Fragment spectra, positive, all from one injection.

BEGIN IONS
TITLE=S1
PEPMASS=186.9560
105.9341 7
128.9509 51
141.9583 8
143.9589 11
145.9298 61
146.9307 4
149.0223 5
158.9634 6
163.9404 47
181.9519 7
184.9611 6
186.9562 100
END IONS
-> Reads as inorganic or metal-containing ion. Estimated probability 0.80. RT = 1582 s

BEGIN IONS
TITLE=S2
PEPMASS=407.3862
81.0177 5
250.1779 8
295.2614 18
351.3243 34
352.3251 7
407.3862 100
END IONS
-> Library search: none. Candidate ion formulas, none certain: C27H51O2+ (57% of fragment height). Losses from the precursor: C4H8 to 351.3243. RT = 947 s

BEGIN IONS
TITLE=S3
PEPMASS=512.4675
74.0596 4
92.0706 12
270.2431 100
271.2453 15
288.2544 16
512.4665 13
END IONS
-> Tentative composition C31H62NO4+. Estimated probability 0.87. RT = 1170 s.
Peaks:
  74.0596 C3H8NO+
  92.0706 C3H10NO2+
  270.2431 C16H32NO2+
  512.4665 C31H62NO4+ (precursor)

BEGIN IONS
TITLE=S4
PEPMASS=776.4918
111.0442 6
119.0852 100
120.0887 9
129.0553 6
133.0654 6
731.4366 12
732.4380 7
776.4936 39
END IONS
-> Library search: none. Formula: undetermined. By mass alone: 129.0553 C6H9O3+, 119.0852 C9H11+, 111.0442 C6H7O2+. RT = 1153 s

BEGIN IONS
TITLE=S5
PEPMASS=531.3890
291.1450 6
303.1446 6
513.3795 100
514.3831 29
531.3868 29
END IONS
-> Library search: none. Candidate ion formulas, none certain: C30H51N4O4+ (93% of fragment height). RT = 815 s

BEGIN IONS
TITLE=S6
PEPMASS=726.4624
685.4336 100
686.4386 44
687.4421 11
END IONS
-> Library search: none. Candidate ion formulas, none certain: C35H68NO14+ (85% of fragment height). RT = 1337 s

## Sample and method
Organism: Burkholderia cenocepacia
Acquired on: impact II
This injection: method: positive mode, impact II; medium: synthetic CF sputum medium (SCFM2); strain: J2315; genotype: wild type
Title: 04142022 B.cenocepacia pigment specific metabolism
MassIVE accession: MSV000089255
